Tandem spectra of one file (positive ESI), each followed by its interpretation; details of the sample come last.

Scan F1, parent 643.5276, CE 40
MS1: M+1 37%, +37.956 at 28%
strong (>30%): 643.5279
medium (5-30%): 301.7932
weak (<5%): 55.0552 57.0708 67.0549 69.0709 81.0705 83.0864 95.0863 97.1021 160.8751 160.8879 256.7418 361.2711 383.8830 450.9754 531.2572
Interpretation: Ion formula C39H72NaO5+; adduct and structure open. Likely class: Glycerolipids. Estimated probability 0.97. It comes off at 422 s.
Peak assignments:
- 643.5279: C39H72NaO5+ (precursor)
- 97.1021: C7H13+
- 95.0863: C7H11+
- 83.0864: C6H11+
- 81.0705: C6H9+
- 69.0709: C5H9+
- 67.0549: C5H7+
- 57.0708: C4H9+
- 55.0552: C4H7+

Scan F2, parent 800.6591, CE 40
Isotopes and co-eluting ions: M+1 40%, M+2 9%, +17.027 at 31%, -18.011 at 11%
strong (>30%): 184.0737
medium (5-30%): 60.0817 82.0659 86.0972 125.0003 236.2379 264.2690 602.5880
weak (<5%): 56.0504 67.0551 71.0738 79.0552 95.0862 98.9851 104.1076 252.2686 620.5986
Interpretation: Small ions: 86.0972 C5H12N+, 82.0659 C5H8N+, 60.0817 C3H10N+. No formula scored well. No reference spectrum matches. It comes off at 422 s.

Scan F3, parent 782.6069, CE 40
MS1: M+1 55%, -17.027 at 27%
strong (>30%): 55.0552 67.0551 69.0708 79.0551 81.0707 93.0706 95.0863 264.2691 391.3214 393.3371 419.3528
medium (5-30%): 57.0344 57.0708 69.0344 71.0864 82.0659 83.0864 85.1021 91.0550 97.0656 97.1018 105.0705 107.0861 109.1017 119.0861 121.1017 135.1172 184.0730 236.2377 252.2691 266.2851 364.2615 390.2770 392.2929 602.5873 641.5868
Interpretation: Ion formula C45H85NO7P+; adduct and structure open. Likely class: Glycerophospholipids. This scan alone may not settle the call. Estimated probability 0.98. It comes off at 423 s.
Peak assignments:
- 266.2851: C18H36N+
- 252.2691: C17H34N+
- 135.1172: C10H15+
- 121.1017: C9H13+
- 119.0861: C9H11+
- 109.1017: C8H13+
- 107.0861: C8H11+
- 105.0705: C8H9+
- 97.1018: C7H13+
- 97.0656: C6H9O+
- 95.0863: C7H11+
- 93.0706: C7H9+
- 91.0550: C7H7+
- 85.1021: C6H13+
- 83.0864: C6H11+
- 82.0659: C5H8N+
- 81.0707: C6H9+
- 79.0551: C6H7+
- 71.0864: C5H11+
- 69.0708: C5H9+
- 69.0344: C4H5O+
- 67.0551: C5H7+
- 57.0708: C4H9+
- 57.0344: C3H5O+
- 55.0552: C4H7+

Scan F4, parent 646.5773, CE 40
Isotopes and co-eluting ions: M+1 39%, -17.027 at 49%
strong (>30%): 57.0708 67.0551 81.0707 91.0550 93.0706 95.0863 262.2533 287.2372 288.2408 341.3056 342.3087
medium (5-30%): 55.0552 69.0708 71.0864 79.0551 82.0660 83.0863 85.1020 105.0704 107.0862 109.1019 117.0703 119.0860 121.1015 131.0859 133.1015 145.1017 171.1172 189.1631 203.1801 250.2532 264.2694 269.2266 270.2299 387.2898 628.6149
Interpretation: Small ions: 171.1172 C13H15+, 145.1017 C11H13+, 133.1015 C10H13+, 131.0859 C10H11+, 121.1015 C9H13+, 119.0860 C9H11+, 117.0703 C9H9+, 109.1019 C8H13+, 107.0862 C8H11+, 105.0704 C8H9+, 95.0863 C7H11+, 93.0706 C7H9+, 91.0550 C7H7+, 85.1020 C6H13+, 83.0863 C6H11+, 82.0660 C5H8N+, 81.0707 C6H9+, 79.0551 C6H7+, 71.0864 C5H11+, 69.0708 C5H9+, 67.0551 C5H7+. No formula scored well. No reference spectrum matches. It comes off at 423 s.

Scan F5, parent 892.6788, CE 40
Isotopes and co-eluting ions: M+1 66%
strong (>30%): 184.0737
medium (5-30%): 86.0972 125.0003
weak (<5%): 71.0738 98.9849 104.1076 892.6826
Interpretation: Tentative composition C50H96NNaO8P+. Estimated probability 0.66. It comes off at 423 s.
Peak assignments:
- 892.6826: C50H96NNaO8P+ (precursor)
- 86.0972: C5H12N+

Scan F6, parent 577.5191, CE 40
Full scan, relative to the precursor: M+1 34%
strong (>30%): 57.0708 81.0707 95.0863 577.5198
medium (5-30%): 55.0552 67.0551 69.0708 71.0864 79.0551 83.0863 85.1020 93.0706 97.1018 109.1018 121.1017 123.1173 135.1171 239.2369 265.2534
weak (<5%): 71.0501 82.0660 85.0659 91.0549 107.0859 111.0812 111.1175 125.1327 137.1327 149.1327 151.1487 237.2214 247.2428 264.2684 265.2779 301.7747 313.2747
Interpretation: Tentative composition C37H69O4+. Estimated probability 0.77. It comes off at 426 s.
Peak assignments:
- 577.5198: C37H69O4+ (precursor)
- 313.2747: C19H37O3+
- 265.2534: C18H33O+
- 247.2428: C18H31+
- 151.1487: C11H19+
- 149.1327: C11H17+
- 137.1327: C10H17+
- 135.1171: C10H15+
- 123.1173: C9H15+
- 121.1017: C9H13+
- 111.1175: C8H15+
- 109.1018: C8H13+
- 107.0859: C8H11+
- 97.1018: C7H13+
- 95.0863: C7H11+
- 93.0706: C7H9+
- 91.0549: C7H7+
- 85.1020: C6H13+
- 83.0863: C6H11+
- 81.0707: C6H9+
- 79.0551: C6H7+
- 71.0864: C5H11+
- 69.0708: C5H9+
- 67.0551: C5H7+
- 57.0708: C4H9+
- 55.0552: C4H7+

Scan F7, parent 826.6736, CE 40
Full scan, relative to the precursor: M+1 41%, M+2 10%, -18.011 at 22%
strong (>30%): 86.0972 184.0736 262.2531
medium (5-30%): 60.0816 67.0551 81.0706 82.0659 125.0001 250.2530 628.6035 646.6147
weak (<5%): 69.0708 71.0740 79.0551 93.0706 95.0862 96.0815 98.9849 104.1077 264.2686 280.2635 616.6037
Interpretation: Small ions: 86.0972 C5H12N+, 82.0659 C5H8N+, 81.0706 C6H9+, 67.0551 C5H7+, 60.0816 C3H10N+. No formula scored well. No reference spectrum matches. It comes off at 427 s.

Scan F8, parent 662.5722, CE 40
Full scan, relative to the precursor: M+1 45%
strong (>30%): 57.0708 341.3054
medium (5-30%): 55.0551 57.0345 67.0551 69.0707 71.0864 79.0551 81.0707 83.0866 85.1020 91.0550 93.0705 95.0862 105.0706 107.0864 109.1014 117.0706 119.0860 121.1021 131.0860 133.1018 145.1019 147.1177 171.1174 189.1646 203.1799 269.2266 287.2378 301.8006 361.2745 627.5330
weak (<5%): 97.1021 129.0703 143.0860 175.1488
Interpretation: Ion formula C41H76NO5+; adduct and structure open. Likely class: Glycerolipids. Estimated probability 1.00. It comes off at 427 s.
Peak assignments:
- 287.2378: C20H31O+
- 203.1799: C15H23+
- 189.1646: C14H21+
- 175.1488: C13H19+
- 171.1174: C13H15+
- 147.1177: C11H15+
- 145.1019: C11H13+
- 143.0860: C11H11+
- 133.1018: C10H13+
- 131.0860: C10H11+
- 129.0703: C10H9+
- 121.1021: C9H13+
- 119.0860: C9H11+
- 117.0706: C9H9+
- 109.1014: C8H13+
- 107.0864: C8H11+
- 105.0706: C8H9+
- 97.1021: C7H13+
- 95.0862: C7H11+
- 93.0705: C7H9+
- 91.0550: C7H7+
- 85.1020: C6H13+
- 83.0866: C6H11+
- 81.0707: C6H9+
- 79.0551: C6H7+
- 71.0864: C5H11+
- 69.0707: C5H9+
- 67.0551: C5H7+
- 57.0708: C4H9+
- 57.0345: C3H5O+
- 55.0551: C4H7+

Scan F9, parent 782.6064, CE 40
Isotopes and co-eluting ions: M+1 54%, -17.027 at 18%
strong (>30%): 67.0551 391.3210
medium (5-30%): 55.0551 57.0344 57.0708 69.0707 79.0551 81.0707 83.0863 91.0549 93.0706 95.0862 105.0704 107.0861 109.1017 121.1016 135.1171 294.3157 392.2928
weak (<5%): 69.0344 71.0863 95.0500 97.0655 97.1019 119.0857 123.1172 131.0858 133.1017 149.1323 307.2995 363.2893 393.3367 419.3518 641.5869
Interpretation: Ion formula C45H85NO7P+; adduct and structure open. Estimated probability 1.00. It comes off at 427 s.
Peak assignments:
- 135.1171: C10H15+
- 121.1016: C9H13+
- 109.1017: C8H13+
- 107.0861: C8H11+
- 105.0704: C8H9+
- 97.0655: C6H9O+
- 95.0862: C7H11+
- 93.0706: C7H9+
- 91.0549: C7H7+
- 83.0863: C6H11+
- 81.0707: C6H9+
- 79.0551: C6H7+
- 69.0707: C5H9+
- 69.0344: C4H5O+
- 67.0551: C5H7+
- 57.0708: C4H9+
- 57.0344: C3H5O+
- 55.0551: C4H7+

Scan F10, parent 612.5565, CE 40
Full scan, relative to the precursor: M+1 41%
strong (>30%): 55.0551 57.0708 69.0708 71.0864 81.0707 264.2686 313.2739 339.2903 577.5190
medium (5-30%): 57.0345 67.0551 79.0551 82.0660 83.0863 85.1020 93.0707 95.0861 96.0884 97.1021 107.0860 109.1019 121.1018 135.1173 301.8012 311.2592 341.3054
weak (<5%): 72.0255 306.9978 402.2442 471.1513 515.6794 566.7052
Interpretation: Ion formula C37H74NO5+; adduct and structure open. Estimated probability 0.99. It comes off at 427 s.
Peak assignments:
- 339.2903: C21H39O3+
- 311.2592: C19H35O3+
- 135.1173: C10H15+
- 121.1018: C9H13+
- 109.1019: C8H13+
- 107.0860: C8H11+
- 97.1021: C7H13+
- 95.0861: C7H11+
- 93.0707: C7H9+
- 85.1020: C6H13+
- 83.0863: C6H11+
- 81.0707: C6H9+
- 79.0551: C6H7+
- 71.0864: C5H11+
- 69.0708: C5H9+
- 67.0551: C5H7+
- 57.0708: C4H9+
- 57.0345: C3H5O+
- 55.0551: C4H7+

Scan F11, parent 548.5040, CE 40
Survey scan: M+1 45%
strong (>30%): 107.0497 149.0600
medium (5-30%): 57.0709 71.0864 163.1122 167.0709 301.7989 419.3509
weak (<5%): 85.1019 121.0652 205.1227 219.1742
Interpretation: [M+NH4]+ of C35H62O3; probably Irganox 1076, CCCCCCCCCCCCCCCCCCOC(=O)CCc1cc(C(C)(C)C)c(O)c(C(C)(C)C)c1 or a near isomer. Likely class: Fatty Acyls. Estimated probability 0.82. It comes off at 428 s.
Peak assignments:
- 167.0709: C9H11O3+
- 163.1122: C11H15O+
- 149.0600: C9H9O2+
- 121.0652: C8H9O+
- 107.0497: C7H7O+
- 71.0864: C5H11+
- 57.0709: C4H9+
Ranked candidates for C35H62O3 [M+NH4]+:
- 82% Irganox 1076, CCCCCCCCCCCCCCCCCCOC(=O)CCc1cc(C(C)(C)C)c(O)c(C(C)(C)C)c1
- 18% something else

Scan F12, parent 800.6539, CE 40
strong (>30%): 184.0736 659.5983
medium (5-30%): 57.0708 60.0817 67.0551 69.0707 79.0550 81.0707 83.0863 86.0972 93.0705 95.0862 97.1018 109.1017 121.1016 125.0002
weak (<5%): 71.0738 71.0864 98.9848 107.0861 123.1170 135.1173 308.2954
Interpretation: Tentatively the lipid PC O-38:2 (C46H90NO7P, [M+H]+). Estimated probability 0.52. The spectrum may be mixed. It comes off at 429 s.
Peak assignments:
- 184.0736: C5H15NO4P+
- 125.0002: C2H6O4P+
- 121.1016: C9H13+
- 109.1017: C8H13+
- 97.1018: C7H13+
- 95.0862: C7H11+
- 93.0705: C7H9+
- 86.0972: C5H12N+
- 83.0863: C6H11+
- 81.0707: C6H9+
- 79.0550: C6H7+
- 69.0707: C5H9+
- 67.0551: C5H7+
- 60.0817: C3H10N+
- 57.0708: C4H9+

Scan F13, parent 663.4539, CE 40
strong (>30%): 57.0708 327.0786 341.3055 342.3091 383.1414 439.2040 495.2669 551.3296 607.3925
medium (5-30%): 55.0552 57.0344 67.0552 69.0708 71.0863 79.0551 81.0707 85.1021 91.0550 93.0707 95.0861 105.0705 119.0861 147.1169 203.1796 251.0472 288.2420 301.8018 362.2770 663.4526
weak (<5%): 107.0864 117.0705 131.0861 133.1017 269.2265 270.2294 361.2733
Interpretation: Small ions: 119.0861 C9H11+, 105.0705 C8H9+, 95.0861 C7H11+, 93.0707 C7H9+, 91.0550 C7H7+, 85.1021 C6H13+, 81.0707 C6H9+, 79.0551 C6H7+, 71.0863 C5H11+, 69.0708 C5H9+, 67.0552 C5H7+. No formula scored well. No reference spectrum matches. The spectrum may be mixed. It comes off at 429 s.

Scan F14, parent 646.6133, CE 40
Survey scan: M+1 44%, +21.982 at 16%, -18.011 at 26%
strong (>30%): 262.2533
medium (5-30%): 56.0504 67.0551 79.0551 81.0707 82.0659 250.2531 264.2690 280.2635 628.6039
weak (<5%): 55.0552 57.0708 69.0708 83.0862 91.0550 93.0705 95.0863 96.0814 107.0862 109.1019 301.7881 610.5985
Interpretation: Ion formula C42H80NO3+; adduct and structure open. It comes off at 430 s.

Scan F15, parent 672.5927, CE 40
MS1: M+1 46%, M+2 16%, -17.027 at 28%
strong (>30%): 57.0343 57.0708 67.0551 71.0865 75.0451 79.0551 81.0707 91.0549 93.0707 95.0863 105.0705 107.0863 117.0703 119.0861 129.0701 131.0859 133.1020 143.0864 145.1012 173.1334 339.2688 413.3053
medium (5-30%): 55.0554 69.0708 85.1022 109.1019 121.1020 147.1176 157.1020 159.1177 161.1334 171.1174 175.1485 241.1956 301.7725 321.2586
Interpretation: Tentative composition C43H78NO4+. It comes off at 430 s.
Peak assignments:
- 321.2586: C24H33+
- 241.1956: C18H25+
- 175.1485: C13H19+
- 173.1334: C13H17+
- 171.1174: C13H15+
- 161.1334: C12H17+
- 159.1177: C12H15+
- 157.1020: C12H13+
- 147.1176: C11H15+
- 145.1012: C11H13+
- 143.0864: C11H11+
- 133.1020: C10H13+
- 131.0859: C10H11+
- 129.0701: C10H9+
- 121.1020: C9H13+
- 119.0861: C9H11+
- 117.0703: C9H9+
- 109.1019: C8H13+
- 107.0863: C8H11+
- 105.0705: C8H9+
- 95.0863: C7H11+
- 93.0707: C7H9+
- 91.0549: C7H7+
- 85.1022: C6H13+
- 81.0707: C6H9+
- 79.0551: C6H7+
- 75.0451: C3H7O2+
- 71.0865: C5H11+
- 69.0708: C5H9+
- 67.0551: C5H7+
- 57.0708: C4H9+
- 57.0343: C3H5O+
- 55.0554: C4H7+

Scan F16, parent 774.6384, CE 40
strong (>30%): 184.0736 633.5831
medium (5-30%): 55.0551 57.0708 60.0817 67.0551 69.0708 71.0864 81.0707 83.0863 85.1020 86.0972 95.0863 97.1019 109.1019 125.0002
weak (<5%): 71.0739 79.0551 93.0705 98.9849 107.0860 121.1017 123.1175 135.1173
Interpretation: Tentatively the lipid PC O-36:1 (C44H88NO7P, [M+H]+). This scan alone may not settle the call. Estimated probability 0.69. The spectrum may be mixed. It comes off at 431 s.
Peak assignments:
- 184.0736: C5H15NO4P+
- 125.0002: C2H6O4P+
- 109.1019: C8H13+
- 97.1019: C7H13+
- 95.0863: C7H11+
- 93.0705: C7H9+
- 86.0972: C5H12N+
- 85.1020: C6H13+
- 83.0863: C6H11+
- 81.0707: C6H9+
- 71.0864: C5H11+
- 69.0708: C5H9+
- 67.0551: C5H7+
- 60.0817: C3H10N+
- 57.0708: C4H9+
- 55.0551: C4H7+

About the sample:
Organism or sample type: Homo sapiens
Mass spectrometer: Thermo Q Exactive HF hybrid Orbitrap
Strain: A549
Time: 4 days
Treatment: mock infection (DMEM only)
Material: A549 cells
Project: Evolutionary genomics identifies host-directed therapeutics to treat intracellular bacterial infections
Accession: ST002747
